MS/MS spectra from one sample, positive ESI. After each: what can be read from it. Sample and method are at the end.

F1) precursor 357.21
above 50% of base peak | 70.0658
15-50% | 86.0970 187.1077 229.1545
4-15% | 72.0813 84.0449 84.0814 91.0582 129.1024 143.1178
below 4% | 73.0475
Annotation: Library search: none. No formula scored well. RT 1.7 min.

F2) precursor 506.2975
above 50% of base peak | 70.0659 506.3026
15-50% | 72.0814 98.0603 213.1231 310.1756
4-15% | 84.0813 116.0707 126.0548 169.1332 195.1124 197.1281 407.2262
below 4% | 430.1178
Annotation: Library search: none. No formula scored well. RT 1.8 min.

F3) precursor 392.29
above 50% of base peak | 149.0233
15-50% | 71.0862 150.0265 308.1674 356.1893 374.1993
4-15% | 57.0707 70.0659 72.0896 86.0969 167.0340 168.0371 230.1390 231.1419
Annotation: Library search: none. No formula scored well. RT 1.6 min.

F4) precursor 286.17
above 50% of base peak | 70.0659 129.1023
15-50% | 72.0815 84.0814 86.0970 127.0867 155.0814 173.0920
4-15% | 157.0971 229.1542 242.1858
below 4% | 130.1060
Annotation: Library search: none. No formula scored well. RT 1.6 min.

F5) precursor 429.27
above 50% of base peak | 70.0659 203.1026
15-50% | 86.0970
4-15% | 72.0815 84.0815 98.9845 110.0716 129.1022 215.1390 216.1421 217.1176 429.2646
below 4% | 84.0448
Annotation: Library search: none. No formula scored well. RT 1.8 min.

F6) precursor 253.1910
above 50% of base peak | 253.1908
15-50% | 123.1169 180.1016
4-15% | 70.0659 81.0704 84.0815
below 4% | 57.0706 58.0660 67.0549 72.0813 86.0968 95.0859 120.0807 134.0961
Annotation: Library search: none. No formula scored well. RT 1.6 min.

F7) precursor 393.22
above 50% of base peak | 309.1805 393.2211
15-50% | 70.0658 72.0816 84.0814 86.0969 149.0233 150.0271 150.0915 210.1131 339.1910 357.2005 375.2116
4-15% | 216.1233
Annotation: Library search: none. No formula scored well. RT 1.6 min.

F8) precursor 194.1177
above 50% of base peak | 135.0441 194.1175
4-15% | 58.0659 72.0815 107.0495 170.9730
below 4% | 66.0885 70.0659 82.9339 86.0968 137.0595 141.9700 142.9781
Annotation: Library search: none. No formula scored well. RT 1.4 min.

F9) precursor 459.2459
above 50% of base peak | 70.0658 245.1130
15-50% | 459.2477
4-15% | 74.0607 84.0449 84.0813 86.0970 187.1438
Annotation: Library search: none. No formula scored well. RT 1.7 min.

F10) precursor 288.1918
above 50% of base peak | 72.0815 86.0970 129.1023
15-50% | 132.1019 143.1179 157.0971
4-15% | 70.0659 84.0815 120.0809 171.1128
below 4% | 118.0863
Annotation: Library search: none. No formula scored well. RT 1.8 min.

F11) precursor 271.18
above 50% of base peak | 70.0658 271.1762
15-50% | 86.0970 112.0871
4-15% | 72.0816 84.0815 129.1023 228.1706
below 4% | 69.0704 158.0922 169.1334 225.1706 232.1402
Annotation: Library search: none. No formula scored well. RT 1.7 min.

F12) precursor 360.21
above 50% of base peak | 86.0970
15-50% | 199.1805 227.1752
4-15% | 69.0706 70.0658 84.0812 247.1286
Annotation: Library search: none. No formula scored well. RT 1.5 min.

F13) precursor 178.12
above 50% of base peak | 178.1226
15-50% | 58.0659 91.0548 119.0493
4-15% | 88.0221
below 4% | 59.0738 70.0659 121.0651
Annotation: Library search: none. No formula scored well. RT 1.6 min.

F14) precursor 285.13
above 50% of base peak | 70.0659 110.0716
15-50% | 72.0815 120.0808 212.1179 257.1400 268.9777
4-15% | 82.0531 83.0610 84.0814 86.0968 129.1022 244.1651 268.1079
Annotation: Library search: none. No formula scored well. RT 1.4 min.

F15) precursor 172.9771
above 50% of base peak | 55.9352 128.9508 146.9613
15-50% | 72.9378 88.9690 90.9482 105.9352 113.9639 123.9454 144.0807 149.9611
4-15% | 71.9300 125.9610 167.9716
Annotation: Likely inorganic or metal-containing ion. Estimated probability 0.80. RT 1.8 min.

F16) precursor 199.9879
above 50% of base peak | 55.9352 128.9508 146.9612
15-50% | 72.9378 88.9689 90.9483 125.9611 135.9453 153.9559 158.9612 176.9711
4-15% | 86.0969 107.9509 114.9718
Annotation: Likely inorganic or metal-containing ion. Estimated probability 0.80. RT 1.8 min.

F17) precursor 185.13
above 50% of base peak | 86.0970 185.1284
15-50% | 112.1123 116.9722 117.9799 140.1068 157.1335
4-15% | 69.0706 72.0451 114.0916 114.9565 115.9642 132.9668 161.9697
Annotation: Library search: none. No formula scored well. RT 1.7 min.

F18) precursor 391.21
above 50% of base peak | 149.0232
15-50% | 71.0862 167.0338 230.1385 307.1650 355.1860 373.1965 391.2069
4-15% | 57.0707 70.0658 86.0970 116.0708 229.1546
below 4% | 121.0287
Annotation: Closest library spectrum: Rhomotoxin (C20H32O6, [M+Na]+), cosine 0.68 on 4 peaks; too weak to name it. No formula scored well. RT 1.6 min.

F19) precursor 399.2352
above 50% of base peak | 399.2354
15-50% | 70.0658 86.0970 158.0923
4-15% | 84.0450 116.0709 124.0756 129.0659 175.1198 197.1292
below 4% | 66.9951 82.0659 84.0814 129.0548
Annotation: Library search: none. No formula scored well. RT 1.4 min.

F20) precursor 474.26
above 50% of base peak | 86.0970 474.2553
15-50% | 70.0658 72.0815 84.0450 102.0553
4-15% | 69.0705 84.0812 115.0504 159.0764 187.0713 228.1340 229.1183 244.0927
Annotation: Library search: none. No formula scored well. RT 1.7 min.

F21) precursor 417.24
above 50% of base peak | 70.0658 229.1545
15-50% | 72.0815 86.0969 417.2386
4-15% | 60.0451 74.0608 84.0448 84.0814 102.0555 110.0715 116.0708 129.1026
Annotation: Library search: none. No formula scored well. RT 1.7 min.

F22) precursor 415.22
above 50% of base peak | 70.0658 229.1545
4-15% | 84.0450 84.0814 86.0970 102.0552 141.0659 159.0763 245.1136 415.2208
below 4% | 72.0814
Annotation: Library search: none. No formula scored well. RT 1.7 min.

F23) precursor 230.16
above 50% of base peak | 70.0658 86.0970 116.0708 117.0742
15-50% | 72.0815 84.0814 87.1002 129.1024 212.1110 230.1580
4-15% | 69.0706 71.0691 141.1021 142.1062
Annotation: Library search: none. No formula scored well. RT 1.5 min.

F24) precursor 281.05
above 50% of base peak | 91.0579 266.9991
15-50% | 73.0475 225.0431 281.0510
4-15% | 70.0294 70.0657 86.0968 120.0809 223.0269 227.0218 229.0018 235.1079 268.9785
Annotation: Likely siloxane background ion. Estimated probability 0.95. RT 1.4 min.

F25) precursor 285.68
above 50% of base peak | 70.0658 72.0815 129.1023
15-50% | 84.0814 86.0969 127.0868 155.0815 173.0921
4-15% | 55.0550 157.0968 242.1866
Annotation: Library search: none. No formula scored well. RT 1.6 min.

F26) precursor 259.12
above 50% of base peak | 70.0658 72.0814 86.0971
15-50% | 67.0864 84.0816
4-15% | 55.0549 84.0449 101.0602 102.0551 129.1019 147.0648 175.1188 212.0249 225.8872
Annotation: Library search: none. No formula scored well. RT 1.5 min.

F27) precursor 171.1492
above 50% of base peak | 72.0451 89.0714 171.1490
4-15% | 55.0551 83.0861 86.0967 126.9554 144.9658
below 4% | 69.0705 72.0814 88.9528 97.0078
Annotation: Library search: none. No formula scored well. RT 1.8 min.

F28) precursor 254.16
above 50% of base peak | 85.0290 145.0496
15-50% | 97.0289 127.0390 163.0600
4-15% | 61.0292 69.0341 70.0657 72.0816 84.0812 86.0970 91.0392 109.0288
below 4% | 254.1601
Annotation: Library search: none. No formula scored well. RT 1.4 min.

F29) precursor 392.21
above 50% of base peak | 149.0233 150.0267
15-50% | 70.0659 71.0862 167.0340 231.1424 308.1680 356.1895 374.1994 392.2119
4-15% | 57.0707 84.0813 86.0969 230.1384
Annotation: C17H31N2O8+; most likely C17H30N2O8 as [M+H]+. No structure assigned. Class: Carboxylic acids and derivatives. The selected precursor is its M+1 isotope peak. Estimated probability 0.86. RT 1.5 min.

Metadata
Instrument: Q Exactive Plus
Preparation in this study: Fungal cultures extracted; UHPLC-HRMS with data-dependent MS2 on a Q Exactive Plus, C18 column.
Method: UHPLC-HRMS ddMS2 C18 Q Exactive Plus
Run type: medium control
Title: environmental fungi dataset 01
